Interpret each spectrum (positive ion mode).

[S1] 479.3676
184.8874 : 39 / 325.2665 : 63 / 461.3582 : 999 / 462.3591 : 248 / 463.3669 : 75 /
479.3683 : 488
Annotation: Losses from the precursor: H2O to 461.3582. Tentative formulas, best first: C24H51N2O7+ (score 0.22, explains 45%). tR 8.5 min.

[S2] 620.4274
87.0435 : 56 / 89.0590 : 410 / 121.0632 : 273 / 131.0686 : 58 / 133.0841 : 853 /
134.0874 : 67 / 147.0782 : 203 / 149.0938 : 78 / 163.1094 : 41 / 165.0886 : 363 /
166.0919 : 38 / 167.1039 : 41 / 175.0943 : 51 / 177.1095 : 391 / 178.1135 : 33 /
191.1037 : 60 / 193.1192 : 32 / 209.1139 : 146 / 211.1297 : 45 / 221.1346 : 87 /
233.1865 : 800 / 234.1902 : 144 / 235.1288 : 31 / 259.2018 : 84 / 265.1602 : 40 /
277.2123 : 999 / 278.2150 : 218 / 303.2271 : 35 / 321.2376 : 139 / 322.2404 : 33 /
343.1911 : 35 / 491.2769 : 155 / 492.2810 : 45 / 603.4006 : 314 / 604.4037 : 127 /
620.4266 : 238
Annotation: Losses from the precursor: NH3 to 603.4006. Small ions: 87.0435 C4H7O2+. tR 6.7 min.

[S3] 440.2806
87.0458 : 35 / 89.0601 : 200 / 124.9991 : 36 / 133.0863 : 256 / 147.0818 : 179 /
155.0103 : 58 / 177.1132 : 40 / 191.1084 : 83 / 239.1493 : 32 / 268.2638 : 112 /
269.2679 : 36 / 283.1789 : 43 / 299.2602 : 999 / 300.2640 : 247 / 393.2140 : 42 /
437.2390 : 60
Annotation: Best ion formula, uncertain: C21H40N2NaO6+. The selected precursor is its M+1 isotope peak. tR 6.2 min.

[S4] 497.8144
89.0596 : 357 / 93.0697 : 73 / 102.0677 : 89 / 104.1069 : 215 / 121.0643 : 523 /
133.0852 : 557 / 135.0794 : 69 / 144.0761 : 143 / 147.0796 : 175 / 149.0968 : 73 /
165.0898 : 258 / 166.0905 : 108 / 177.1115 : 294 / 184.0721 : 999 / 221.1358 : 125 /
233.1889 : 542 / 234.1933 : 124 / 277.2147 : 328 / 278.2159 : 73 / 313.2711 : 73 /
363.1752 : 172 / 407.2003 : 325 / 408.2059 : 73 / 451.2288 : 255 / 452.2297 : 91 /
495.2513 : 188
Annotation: Small ions: 149.0968 C10H13O+, 104.1069 C5H14NO+, 93.0697 C7H9+, 89.0596 C4H9O2+. Often a marker: 104.1069 (choline), 89.0596 (polyethylene glycol unit); isomers are possible. tR 6.6 min.

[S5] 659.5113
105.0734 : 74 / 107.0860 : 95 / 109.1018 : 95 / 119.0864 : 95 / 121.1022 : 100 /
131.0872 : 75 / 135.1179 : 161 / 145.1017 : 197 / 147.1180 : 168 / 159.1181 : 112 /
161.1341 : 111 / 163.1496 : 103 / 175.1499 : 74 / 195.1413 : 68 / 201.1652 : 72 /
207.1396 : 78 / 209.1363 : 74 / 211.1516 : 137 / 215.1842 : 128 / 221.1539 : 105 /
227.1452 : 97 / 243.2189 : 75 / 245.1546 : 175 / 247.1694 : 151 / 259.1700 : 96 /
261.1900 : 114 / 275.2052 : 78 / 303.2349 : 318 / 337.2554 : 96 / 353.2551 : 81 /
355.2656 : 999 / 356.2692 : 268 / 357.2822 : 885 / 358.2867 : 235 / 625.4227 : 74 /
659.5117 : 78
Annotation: Small ions: 145.1017 C11H13+, 109.1018 C8H13+, 107.0860 C8H11+. tR 9.6 min.

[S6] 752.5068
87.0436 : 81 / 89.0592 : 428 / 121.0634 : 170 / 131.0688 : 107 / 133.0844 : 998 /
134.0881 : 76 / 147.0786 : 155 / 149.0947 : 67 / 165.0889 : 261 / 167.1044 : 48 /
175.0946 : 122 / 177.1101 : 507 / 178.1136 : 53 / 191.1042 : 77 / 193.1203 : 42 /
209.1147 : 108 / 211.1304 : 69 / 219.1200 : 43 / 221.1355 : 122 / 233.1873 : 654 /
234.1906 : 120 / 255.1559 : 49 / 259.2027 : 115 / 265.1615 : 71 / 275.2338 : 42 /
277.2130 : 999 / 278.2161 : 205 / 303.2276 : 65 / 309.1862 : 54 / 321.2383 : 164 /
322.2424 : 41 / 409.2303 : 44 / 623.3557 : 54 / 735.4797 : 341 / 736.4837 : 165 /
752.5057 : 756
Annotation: Losses from the precursor: NH3 to 735.4797. Small ions: 89.0592 C4H9O2+, 87.0436 C4H7O2+. Often a marker: 89.0592 (polyethylene glycol unit); isomers are possible. tR 6.6 min.

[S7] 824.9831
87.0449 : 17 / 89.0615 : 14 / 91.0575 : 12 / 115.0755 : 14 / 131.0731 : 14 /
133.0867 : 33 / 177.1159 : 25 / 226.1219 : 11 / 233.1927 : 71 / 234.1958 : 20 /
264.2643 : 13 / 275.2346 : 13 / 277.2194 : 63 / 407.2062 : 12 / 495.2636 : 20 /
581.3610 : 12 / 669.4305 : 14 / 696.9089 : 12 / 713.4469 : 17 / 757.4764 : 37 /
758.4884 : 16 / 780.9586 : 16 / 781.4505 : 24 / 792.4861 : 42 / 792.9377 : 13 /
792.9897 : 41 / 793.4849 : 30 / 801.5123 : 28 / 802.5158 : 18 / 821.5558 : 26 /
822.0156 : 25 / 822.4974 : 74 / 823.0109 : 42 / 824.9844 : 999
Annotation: Small ions: 133.0867 C6H13O3+, 115.0755 C6H11O2+. Often a marker: 133.0867 (polyethylene glycol unit); isomers are possible. tR 8.8 min.

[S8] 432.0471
220.0573 : 46 "C6H10N3O6+" / 256.0157 : 999 "C9H8Cl2N5+" / 257.0201 : 141 / 258.0121 : 515 / 259.0183 : 66 /
260.0077 : 42 "C8H7ClN3O5+" / 370.1141 : 74 / 430.1297 : 63
Annotation: Best ion formula, uncertain: C15H16Cl2N5O6+. tR 1.8 min.
Ranked candidates: Nc1nnc(-c2cccc(Cl)c2Cl)c(NC2OC(C(=O)O)C(O)C(O)C2O)n1 as [M+H]+ (7%); Nc1nc(N)[n+](C2OC(C(=O)O)C(O)C(O)C2O)nc1-c1cccc(Cl)c1Cl as [M]+ (4%); not listed (89%)

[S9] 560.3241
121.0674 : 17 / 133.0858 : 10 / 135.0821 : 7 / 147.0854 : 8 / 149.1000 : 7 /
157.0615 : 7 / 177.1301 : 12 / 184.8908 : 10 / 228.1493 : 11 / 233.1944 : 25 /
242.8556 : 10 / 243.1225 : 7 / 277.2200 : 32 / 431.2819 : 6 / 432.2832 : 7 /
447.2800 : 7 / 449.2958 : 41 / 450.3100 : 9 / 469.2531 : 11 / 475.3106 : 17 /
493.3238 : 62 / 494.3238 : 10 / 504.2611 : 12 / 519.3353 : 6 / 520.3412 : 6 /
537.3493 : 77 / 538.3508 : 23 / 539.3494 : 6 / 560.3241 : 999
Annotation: Losses from the precursor: C4H8 to 504.2611. Small ions: 157.0615 C6H9N2O3+. tR 9.1 min.

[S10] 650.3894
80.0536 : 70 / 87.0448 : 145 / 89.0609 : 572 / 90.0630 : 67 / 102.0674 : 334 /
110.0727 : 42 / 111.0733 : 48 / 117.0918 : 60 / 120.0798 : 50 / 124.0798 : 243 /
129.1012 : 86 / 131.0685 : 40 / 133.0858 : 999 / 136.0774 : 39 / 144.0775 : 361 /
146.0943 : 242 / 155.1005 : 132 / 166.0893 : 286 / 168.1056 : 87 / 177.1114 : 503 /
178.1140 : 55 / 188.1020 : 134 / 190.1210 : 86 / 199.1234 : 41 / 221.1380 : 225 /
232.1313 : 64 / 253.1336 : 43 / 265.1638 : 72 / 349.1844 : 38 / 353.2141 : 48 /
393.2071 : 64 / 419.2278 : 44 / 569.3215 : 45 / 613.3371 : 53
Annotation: Small ions: 117.0918 C6H13O2+, 87.0448 C4H7O2+. tR 5.0 min.

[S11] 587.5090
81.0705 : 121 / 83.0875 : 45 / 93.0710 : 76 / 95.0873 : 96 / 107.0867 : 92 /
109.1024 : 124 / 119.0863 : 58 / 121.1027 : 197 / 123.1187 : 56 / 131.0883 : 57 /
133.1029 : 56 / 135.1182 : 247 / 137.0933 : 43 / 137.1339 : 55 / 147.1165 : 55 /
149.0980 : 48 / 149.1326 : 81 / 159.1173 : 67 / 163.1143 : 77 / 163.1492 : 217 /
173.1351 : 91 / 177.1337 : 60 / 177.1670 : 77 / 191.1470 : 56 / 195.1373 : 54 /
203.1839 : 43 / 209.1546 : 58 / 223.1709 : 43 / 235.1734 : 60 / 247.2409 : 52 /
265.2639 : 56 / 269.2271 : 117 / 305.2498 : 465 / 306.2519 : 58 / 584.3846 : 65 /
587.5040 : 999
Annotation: Small ions: 159.1173 C12H15+, 149.1326 C11H17+, 147.1165 C11H15+, 119.0863 C9H11+, 81.0705 C6H9+. tR 10.7 min.

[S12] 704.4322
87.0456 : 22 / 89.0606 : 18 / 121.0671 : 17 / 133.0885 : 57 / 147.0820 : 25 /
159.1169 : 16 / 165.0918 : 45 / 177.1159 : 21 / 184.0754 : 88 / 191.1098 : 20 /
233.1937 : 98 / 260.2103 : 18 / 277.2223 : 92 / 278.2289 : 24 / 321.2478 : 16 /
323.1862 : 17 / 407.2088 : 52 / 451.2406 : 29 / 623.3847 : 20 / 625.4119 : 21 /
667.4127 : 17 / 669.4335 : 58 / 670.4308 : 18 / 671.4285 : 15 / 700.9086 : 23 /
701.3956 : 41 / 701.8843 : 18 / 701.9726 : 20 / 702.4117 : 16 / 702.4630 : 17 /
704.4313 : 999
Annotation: Small ions: 165.0918 C10H13O2+, 159.1169 C12H15+. tR 8.9 min.

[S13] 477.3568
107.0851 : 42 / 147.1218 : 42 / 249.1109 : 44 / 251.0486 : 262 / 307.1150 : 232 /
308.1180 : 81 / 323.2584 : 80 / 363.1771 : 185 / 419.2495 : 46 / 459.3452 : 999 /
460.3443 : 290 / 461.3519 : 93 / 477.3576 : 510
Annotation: Tentative formulas, best first: C27H50NaO5+ (score 0.09, explains 47%). tR 8.0 min.

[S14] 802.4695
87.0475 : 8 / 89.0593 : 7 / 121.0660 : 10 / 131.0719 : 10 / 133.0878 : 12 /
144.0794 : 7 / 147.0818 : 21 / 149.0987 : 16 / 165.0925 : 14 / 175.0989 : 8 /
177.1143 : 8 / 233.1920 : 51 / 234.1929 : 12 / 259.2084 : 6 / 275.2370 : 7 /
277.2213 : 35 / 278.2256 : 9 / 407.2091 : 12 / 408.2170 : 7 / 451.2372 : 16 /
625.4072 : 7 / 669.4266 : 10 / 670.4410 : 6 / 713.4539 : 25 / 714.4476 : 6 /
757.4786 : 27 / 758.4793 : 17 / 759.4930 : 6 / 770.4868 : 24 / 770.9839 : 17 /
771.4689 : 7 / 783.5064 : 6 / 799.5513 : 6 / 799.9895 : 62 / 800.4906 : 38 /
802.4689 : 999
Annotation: Losses from the precursor: CO2 to 758.4793. Small ions: 89.0593 C4H9O2+. tR 8.8 min.

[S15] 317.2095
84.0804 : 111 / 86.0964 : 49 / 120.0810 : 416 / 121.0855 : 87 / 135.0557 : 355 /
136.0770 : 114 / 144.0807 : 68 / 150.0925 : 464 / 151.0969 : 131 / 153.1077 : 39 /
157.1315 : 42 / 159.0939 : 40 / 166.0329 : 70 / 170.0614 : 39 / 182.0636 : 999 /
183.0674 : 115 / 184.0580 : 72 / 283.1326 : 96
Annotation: Small ions: 84.0804 C5H10N+. tR 3.1 min.

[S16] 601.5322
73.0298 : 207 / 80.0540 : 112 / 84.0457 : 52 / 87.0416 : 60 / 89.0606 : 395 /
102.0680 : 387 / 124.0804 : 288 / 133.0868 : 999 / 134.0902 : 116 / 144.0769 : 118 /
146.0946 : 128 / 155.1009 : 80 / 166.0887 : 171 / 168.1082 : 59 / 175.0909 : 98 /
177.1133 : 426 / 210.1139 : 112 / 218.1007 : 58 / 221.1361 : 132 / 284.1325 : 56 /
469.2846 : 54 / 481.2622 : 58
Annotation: Small ions: 144.0769 C5H10N3O2+, 133.0868 C6H13O3+. Often a marker: 133.0868 (polyethylene glycol unit); isomers are possible. tR 5.0 min.

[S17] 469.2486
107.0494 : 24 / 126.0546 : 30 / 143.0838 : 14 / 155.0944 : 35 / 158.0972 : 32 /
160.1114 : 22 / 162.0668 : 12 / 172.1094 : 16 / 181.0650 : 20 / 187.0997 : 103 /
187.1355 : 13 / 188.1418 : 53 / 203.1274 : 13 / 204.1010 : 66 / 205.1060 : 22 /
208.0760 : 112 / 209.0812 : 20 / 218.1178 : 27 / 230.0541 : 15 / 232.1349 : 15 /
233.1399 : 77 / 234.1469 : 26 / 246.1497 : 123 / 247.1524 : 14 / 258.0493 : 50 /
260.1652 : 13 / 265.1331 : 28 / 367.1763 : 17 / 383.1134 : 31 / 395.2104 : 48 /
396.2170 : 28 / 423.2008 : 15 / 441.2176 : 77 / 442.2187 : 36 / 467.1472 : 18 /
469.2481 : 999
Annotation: Losses from the precursor: C2H4 to 441.2176. Small ions: 158.0972 C11H12N+, 107.0494 C7H7O+. tR 5.0 min.

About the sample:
Organism or sample type: Homo sapiens
Acquired on: maXis
Preparation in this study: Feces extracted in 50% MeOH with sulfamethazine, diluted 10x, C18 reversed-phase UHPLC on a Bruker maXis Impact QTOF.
Extract: 50% methanol
Treatment: with buffer
Method: C18 RP-UHPLC, Bruker maXis Impact
Material: feces
Clinical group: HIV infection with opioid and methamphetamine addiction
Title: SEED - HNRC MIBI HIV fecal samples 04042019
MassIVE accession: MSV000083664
